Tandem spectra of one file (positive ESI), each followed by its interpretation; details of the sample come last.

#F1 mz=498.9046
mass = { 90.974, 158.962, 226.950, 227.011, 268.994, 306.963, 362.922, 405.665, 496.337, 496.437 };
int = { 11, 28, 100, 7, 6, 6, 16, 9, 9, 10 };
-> Reads as inorganic or metal-containing ion. This scan alone may not settle the call. Estimated probability 0.78. Eluted at 10.1 min.

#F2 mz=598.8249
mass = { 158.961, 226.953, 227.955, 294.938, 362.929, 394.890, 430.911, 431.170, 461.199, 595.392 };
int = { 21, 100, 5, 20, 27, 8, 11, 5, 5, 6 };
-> Reads as inorganic or metal-containing ion. Estimated probability 0.65. Eluted at 10.2 min.

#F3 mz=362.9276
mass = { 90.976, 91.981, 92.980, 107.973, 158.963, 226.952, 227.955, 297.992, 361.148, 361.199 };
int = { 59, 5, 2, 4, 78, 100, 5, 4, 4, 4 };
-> Reads as inorganic or metal-containing ion. Estimated probability 0.80. Eluted at 10.1 min.

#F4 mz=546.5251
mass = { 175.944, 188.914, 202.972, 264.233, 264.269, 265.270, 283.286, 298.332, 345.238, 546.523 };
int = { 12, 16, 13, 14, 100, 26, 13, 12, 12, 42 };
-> Composition C36H68NO2+; not identified further. Eluted at 9.8 min.

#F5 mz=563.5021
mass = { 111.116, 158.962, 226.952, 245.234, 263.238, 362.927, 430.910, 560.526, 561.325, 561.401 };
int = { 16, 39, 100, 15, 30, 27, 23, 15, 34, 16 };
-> Composition C36H67O4+; not identified further. This scan alone may not settle the call. Some main peaks are unassigned, so the spectrum may be mixed. Eluted at 10.1 min.

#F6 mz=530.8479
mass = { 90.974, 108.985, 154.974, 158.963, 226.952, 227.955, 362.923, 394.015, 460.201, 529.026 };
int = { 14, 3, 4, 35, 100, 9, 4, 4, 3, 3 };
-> Reads as inorganic or metal-containing ion. Estimated probability 0.80. Eluted at 10.2 min.

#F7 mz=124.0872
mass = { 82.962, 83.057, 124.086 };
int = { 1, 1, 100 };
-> Composition C6H10N3+; not identified further. This scan alone may not settle the call. Eluted at 9.9 min.

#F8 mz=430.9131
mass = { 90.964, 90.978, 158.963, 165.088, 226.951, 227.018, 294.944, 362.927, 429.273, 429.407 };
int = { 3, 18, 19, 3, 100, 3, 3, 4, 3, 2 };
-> Reads as inorganic or metal-containing ion. Estimated probability 0.80. Eluted at 9.9 min.

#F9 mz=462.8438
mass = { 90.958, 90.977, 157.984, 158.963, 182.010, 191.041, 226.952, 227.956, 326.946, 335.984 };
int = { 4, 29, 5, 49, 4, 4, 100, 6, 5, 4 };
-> Reads as inorganic or metal-containing ion. Estimated probability 0.80. Eluted at 10.1 min.

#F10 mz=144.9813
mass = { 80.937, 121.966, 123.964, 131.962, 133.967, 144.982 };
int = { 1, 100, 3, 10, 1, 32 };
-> Reads as inorganic or metal-containing ion. Estimated probability 0.80. Eluted at 9.8 min.

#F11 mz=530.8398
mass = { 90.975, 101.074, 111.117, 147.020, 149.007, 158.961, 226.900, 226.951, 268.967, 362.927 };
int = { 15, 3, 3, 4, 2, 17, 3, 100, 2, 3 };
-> Reads as inorganic or metal-containing ion. Estimated probability 0.80. Eluted at 10.2 min.

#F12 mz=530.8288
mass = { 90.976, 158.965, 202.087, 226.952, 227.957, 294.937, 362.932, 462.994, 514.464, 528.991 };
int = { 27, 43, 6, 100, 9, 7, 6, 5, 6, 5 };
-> Reads as inorganic or metal-containing ion. Estimated probability 0.80. Eluted at 10.2 min.

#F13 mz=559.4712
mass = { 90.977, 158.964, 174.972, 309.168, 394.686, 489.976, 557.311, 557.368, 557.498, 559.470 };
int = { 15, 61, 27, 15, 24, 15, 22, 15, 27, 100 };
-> Tentative composition C36H63O4+. This scan alone may not settle the call. Some main peaks are unassigned, so the spectrum may be mixed. Eluted at 10.0 min.

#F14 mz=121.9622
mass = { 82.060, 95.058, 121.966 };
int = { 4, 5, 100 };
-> Reads as inorganic or metal-containing ion. This scan alone may not settle the call. Estimated probability 0.72. Eluted at 9.9 min.

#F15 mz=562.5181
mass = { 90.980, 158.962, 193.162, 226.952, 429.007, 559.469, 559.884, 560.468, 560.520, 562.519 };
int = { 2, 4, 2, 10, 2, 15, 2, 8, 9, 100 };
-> Tentative composition C36H68NO3+. This scan alone may not settle the call. Eluted at 10.0 min.

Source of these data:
Organism or sample type: Homo sapiens
MS platform: impact
Sample: material: feces; clinical group: healthy; extract: ethanol-water (9:1); time: day 6; method: C18 reverse phase, ESI positive, Maxis Impact HD
Title: Malawi Legume Study
